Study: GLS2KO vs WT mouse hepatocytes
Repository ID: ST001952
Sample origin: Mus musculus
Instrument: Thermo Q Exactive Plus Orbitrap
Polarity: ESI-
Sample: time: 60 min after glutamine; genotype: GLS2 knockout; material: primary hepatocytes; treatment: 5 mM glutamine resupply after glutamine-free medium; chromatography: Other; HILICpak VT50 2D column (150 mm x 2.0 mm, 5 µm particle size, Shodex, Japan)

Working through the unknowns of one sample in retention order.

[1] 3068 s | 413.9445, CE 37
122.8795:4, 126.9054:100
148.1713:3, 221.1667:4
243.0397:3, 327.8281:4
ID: Likely inorganic or metal-containing ion.

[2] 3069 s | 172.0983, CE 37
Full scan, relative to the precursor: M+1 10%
84.0820:41 C5H10N-, 85.0297:100 C4H5O2-
105.0865:6, 172.0984:85 C8H14NO3- precursor
ID: C8H14NO3-; most likely C8H15NO3 as [M-H]-. No structure assigned.

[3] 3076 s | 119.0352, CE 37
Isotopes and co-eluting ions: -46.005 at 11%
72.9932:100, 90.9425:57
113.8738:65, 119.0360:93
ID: Composition C4H7O4-; not identified further.
